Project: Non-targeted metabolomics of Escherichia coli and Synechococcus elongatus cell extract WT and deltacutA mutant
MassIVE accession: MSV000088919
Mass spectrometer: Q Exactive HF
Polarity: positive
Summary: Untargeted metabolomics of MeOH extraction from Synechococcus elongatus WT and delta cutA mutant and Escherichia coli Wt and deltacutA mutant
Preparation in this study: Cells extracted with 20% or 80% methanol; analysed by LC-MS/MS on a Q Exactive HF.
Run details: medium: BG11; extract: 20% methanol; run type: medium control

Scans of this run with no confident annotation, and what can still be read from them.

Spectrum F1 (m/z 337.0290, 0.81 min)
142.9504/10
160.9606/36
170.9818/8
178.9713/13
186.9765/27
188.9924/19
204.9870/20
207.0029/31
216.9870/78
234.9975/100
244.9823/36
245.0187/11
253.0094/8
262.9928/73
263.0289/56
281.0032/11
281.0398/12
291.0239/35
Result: Reads as metal adduct ion. (p = 0.52)

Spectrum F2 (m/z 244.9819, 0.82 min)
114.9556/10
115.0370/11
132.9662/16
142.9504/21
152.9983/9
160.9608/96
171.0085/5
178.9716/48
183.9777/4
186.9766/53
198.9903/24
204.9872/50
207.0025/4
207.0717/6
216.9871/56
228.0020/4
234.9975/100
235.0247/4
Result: Reads as inorganic or metal-containing ion. (p = 0.80)

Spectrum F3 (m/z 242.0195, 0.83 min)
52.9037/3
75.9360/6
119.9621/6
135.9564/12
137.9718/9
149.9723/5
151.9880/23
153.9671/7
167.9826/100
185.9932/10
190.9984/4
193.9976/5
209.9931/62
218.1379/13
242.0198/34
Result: Reads as inorganic or metal-containing ion. (p = 0.80)

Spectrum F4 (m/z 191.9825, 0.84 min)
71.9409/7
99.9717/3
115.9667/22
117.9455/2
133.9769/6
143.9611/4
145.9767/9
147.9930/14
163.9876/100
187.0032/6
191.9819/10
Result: Reads as inorganic or metal-containing ion. (p = 0.80)

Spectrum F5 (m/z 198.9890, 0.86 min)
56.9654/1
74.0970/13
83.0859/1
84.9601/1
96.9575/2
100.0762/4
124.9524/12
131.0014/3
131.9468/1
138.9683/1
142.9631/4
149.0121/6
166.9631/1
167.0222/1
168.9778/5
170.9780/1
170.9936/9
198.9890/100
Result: Precursor loses CO to 170.9936, CH2O to 168.9778, CH4O to 166.9631.

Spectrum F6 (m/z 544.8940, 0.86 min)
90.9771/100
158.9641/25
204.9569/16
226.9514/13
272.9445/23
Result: Reads as inorganic or metal-containing ion. (p = 0.80)

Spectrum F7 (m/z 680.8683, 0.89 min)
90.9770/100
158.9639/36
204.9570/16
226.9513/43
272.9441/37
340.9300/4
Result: Reads as inorganic or metal-containing ion. (p = 0.80)

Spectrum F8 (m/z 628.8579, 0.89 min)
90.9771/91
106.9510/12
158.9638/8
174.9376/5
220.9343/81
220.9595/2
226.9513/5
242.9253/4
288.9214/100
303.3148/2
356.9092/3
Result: Reads as inorganic or metal-containing ion. (p = 0.80)

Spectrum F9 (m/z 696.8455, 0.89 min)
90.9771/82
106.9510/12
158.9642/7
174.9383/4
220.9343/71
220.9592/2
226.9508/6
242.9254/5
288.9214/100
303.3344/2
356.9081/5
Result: Reads as inorganic or metal-containing ion. (p = 0.80)

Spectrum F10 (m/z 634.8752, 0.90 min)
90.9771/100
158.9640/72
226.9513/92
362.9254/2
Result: Reads as inorganic or metal-containing ion. (p = 0.80)

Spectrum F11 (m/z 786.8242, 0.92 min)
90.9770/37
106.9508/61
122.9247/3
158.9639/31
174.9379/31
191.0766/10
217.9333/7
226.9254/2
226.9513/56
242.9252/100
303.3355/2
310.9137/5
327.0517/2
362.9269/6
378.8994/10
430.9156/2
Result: Reads as salt cluster ion (C11H7O18F6Na9K+). (p = 0.91)

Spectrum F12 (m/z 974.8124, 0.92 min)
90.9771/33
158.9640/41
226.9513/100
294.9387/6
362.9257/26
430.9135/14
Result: Reads as salt cluster ion (C14H10O24F6Na13+). (p = 0.88)

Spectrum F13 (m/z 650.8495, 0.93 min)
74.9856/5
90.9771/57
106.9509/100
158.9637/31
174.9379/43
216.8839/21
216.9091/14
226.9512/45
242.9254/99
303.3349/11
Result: Reads as inorganic or metal-containing ion. (p = 0.80)

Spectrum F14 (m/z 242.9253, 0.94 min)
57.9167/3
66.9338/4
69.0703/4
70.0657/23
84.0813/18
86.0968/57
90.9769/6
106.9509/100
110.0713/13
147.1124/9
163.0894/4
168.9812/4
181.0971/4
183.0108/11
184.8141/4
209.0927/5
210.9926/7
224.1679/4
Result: Reads as salt cluster ion (C3H3O6Na3K+). (p = 0.97)

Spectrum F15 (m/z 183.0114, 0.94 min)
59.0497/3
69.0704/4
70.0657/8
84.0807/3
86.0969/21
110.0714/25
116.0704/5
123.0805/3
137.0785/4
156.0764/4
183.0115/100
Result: Unassigned.
